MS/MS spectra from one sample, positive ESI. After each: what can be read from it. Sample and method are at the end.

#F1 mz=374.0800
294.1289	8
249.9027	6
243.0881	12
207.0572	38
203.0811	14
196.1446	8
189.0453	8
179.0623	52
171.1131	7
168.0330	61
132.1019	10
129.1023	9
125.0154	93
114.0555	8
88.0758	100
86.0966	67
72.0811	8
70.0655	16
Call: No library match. No formula scored well. By mass alone: 171.1131 C8H15N2O2+, 132.1019 C6H14NO2+, 129.1023 C6H13N2O+, 114.0555 C5H8NO2+, 88.0758 C4H10NO+, 86.0966 C5H12N+, 72.0811 C4H10N+, 70.0655 C4H8N+. Commonly read as 86.0966 (leucine or isoleucine immonium), 70.0655 (proline immonium), though other structures fit. tR 156 s.

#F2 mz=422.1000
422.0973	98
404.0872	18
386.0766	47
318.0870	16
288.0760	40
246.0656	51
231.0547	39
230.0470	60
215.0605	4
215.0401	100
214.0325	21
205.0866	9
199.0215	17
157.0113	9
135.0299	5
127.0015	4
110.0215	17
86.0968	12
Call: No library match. No formula scored well. By mass alone: 86.0968 C5H12N+. tR 155 s.

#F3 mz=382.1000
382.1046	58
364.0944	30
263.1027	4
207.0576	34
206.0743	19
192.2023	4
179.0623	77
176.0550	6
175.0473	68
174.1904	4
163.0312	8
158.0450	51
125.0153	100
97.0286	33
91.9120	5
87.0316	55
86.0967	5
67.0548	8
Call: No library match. No formula scored well. By mass alone: 97.0286 C5H5O2+, 67.0548 C5H7+. tR 155 s.

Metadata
Species: Rattus norvegicus
Acquired on: Q Exactive
Preparation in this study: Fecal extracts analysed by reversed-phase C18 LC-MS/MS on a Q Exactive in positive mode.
Material: feces
Setting: chronic disruption of rhythms
Treatment: prebiotic diet
Project: ONR Primary - Rat - fecal
Repository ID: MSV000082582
